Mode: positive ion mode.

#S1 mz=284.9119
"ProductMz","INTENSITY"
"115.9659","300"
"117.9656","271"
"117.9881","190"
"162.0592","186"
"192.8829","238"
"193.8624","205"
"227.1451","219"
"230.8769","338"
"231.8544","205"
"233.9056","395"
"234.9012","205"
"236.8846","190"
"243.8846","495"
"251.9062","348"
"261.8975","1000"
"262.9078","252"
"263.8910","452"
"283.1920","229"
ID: Likely inorganic or metal-containing ion. RT = 8.4 min

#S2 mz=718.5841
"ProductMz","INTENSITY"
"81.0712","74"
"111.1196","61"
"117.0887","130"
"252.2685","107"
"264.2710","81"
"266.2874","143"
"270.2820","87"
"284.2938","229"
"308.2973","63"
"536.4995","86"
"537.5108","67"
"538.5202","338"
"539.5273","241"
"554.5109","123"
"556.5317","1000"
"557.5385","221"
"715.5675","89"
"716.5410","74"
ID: Probably HexCer 34:0;O3, C40H79NO9, as [M+H]+. RT = 8.4 min.
Peak formulas, by exact mass: 252.2685 C17H34N+; 538.5202 C34H68NO3+; 556.5317 C34H70NO4+

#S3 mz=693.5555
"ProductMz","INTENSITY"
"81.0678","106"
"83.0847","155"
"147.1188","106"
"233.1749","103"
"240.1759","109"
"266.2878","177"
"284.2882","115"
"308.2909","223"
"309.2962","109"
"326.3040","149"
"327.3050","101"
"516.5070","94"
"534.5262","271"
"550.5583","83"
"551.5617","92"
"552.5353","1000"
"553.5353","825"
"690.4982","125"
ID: A weak lead: PE-Cer 35:0;O3, C37H77N2O7P, [M+H]+. RT = 8.4 min.
Peak formulas, by exact mass: 83.0847 C6H11+; 233.1749 C12H25O4+; 240.1759 C17H22N+; 327.3050 C24H39+; 534.5262 C35H68NO2+; 550.5583 C36H72NO2+; 552.5353 C35H70NO3+

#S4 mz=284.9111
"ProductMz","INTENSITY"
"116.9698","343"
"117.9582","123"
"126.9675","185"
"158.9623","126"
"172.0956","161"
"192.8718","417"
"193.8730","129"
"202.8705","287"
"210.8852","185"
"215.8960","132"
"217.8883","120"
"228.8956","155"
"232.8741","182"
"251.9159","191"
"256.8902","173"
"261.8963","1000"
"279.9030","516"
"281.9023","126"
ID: Likely inorganic or metal-containing ion. RT = 8.4 min

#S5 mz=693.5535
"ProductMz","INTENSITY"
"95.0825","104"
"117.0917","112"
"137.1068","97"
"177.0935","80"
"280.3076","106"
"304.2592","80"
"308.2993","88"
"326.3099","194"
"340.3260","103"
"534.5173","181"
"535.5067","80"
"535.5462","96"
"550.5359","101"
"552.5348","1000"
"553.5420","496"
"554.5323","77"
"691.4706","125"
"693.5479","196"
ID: Probably PE-Cer 35:0;O3, C37H77N2O7P, as [M+H]+. A better scan would help confirm this. RT = 8.4 min.
Peak formulas, by exact mass: 117.0917 C6H13O2+; 137.1068 C8H13N2+; 535.5462 C36H71O2+; 552.5348 C35H70NO3+; 693.5479 C37H78N2O7P+ precursor

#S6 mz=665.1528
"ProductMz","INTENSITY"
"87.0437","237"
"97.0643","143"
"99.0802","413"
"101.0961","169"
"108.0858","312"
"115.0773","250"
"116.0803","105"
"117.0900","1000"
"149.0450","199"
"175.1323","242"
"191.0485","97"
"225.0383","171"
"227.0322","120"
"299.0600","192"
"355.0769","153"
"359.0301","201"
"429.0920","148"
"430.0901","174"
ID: Fragments with one fitting formula: 101.0961 C6H13O+, 87.0437 C4H7O2+. No confident formula. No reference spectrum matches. RT = 8.5 min

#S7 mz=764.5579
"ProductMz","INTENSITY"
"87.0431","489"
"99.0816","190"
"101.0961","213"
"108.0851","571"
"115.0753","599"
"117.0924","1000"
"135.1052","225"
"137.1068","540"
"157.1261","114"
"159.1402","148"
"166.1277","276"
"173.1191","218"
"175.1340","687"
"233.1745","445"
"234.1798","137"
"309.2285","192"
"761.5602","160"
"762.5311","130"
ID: Fragments with one fitting formula: 115.0753 C6H11O2+, 101.0961 C6H13O+. No confident formula. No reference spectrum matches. RT = 8.5 min

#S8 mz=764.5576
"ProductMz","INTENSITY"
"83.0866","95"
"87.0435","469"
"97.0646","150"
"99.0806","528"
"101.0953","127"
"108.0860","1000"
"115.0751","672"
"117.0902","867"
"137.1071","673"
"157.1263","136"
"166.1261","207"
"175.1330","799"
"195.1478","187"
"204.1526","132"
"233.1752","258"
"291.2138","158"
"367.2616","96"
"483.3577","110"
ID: Fragments with one fitting formula: 137.1071 C8H13N2+, 99.0806 C6H11O+, 97.0646 C6H9O+, 87.0435 C4H7O2+. No confident formula. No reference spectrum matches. RT = 8.5 min

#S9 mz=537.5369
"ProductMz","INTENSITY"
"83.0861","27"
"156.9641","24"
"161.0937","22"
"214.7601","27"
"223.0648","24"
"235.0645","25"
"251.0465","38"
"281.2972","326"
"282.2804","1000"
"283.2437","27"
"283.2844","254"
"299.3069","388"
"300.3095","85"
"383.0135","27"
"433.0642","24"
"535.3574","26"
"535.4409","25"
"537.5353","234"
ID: Tentatively N-[2-(hexadecanoylamino)ethyl]hexadecanamide, CCCCCCCCCCCCCCCC(=O)NCCNC(=O)CCCCCCCCCCCCCCC or a related isomer (C34H68N2O2, [M+H]+). Likely class: Fatty Acyls. A better scan would help confirm this. RT = 8.5 min.
Ranked candidates for C34H68N2O2 [M+H]+: N-[2-(hexadecanoylamino)ethyl]hexadecanamide, CCCCCCCCCCCCCCCC(=O)NCCNC(=O)CCCCCCCCCCCCCCC, p=0.62; not listed, p=0.38
Peak formulas, by exact mass: 282.2804 C18H36NO+; 299.3069 C18H39N2O+; 537.5353 C34H69N2O2+ precursor

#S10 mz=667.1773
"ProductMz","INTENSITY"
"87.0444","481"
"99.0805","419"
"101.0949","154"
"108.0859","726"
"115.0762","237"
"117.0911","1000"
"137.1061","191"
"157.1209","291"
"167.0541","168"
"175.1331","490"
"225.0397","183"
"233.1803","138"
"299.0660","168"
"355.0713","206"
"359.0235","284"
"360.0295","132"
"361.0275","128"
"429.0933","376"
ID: Likely siloxane background ion. A better scan would help confirm this. RT = 8.5 min

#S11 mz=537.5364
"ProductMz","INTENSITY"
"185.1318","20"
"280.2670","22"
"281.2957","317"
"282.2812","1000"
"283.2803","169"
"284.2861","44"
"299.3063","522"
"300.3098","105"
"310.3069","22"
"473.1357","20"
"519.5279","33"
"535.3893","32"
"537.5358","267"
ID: The ion is C34H69N2O2+. A better scan would help confirm this. RT = 8.5 min

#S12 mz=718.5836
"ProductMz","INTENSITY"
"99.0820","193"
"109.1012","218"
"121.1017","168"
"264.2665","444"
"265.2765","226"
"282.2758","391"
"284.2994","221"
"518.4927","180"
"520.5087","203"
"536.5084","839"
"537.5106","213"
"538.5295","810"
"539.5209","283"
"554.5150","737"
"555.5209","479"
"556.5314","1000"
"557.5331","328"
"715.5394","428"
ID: Probably HexCer 34:0;O3, C40H79NO9, as [M+H]+. RT = 8.5 min

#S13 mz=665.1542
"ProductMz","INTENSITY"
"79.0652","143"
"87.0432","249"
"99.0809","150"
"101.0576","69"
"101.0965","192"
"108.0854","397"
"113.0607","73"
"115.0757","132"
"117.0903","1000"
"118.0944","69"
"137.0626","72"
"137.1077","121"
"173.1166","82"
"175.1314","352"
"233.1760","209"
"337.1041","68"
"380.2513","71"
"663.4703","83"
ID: Fragments with one fitting formula: 137.1077 C8H13N2+, 115.0757 C6H11O2+, 101.0965 C6H13O+, 99.0809 C6H11O+. No confident formula. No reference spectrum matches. RT = 8.6 min

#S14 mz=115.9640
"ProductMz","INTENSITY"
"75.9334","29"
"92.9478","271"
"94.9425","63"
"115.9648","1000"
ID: Likely inorganic or metal-containing ion. A better scan would help confirm this. RT = 8.6 min

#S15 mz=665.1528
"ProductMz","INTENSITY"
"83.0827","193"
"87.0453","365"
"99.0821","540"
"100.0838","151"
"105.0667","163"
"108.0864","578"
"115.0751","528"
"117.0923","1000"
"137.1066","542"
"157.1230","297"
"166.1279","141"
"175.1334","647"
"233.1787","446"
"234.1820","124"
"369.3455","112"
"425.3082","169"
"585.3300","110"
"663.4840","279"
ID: Fragments with one fitting formula: 157.1230 C9H17O2+. No confident formula. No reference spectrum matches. RT = 8.6 min

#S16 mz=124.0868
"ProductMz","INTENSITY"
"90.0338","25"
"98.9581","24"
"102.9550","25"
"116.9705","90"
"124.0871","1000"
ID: Ion formula probably C6H10N3+. RT = 8.6 min

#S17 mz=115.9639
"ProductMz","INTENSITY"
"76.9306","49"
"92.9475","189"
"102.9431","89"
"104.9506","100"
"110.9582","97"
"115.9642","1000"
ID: Likely inorganic or metal-containing ion. RT = 8.6 min

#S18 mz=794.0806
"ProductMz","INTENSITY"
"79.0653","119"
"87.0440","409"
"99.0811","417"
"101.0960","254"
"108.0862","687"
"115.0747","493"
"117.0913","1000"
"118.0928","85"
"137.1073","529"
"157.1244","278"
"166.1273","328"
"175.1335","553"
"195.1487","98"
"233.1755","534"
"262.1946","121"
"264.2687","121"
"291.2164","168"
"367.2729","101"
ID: Fragments with one fitting formula: 137.1073 C8H13N2+, 117.0913 C6H13O2+, 101.0960 C6H13O+, 99.0811 C6H11O+, 87.0440 C4H7O2+. No confident formula. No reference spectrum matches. RT = 8.7 min

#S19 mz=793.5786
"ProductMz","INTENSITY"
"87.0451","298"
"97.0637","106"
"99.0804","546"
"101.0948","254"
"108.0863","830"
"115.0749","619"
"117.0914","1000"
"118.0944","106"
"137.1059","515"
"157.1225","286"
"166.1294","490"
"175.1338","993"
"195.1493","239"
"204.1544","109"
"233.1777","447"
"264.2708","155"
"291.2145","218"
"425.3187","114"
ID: Fragments with one fitting formula: 157.1225 C9H17O2+, 117.0914 C6H13O2+, 99.0804 C6H11O+. No confident formula. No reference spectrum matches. RT = 8.7 min

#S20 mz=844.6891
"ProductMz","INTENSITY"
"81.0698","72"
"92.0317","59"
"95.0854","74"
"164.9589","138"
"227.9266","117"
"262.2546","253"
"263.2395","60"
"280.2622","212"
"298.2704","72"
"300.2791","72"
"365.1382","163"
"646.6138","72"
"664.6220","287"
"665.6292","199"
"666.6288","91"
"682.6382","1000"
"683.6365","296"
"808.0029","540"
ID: The ion is C48H94NO10+. RT = 8.8 min

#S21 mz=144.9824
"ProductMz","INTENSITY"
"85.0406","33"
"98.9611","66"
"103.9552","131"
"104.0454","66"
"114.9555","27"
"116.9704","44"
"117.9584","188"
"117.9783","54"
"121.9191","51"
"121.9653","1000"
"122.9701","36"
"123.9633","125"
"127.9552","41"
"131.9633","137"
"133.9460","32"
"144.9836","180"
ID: Likely inorganic or metal-containing ion. RT = 8.8 min

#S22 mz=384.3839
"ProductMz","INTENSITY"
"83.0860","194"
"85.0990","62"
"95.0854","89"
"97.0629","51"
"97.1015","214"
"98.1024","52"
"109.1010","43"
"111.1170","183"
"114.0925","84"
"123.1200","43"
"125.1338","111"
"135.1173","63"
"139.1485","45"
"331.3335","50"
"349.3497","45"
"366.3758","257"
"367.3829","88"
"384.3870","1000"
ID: Fragments with one fitting formula: 139.1485 C10H19+, 135.1173 C10H15+, 111.1170 C8H15+, 109.1010 C8H13+, 97.1015 C7H13+, 95.0854 C7H11+, 83.0860 C6H11+. No confident formula. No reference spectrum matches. RT = 8.8 min

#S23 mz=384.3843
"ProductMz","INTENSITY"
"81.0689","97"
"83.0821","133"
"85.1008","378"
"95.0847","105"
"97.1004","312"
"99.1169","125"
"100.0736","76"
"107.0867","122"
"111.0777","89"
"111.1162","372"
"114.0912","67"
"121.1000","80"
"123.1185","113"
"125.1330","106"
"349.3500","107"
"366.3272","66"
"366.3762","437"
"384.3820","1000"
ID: The ion is C24H50NO2+. RT = 8.8 min

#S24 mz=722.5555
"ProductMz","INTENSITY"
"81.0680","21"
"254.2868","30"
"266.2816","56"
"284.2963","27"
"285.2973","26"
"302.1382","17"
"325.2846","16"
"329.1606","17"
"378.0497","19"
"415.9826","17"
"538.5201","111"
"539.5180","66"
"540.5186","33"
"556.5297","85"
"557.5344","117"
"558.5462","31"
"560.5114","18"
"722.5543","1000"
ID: The ion is C40H77NNaO8+. Another ion of the same compound would help confirm this. RT = 8.8 min

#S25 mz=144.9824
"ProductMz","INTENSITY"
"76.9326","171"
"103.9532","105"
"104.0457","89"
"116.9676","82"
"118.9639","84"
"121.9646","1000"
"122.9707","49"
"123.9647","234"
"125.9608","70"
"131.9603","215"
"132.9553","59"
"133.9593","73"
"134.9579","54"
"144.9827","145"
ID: Likely inorganic or metal-containing ion. RT = 8.8 min

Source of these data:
Organism: Homo sapiens
Instrument: maXis
Study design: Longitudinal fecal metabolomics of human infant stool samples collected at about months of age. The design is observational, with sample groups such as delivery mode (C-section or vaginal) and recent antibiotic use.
Sample metadata: material: stool; clinical group: vaginal birth; treatment: antibiotic use within <6 months; extract: 90% EtOH
Project: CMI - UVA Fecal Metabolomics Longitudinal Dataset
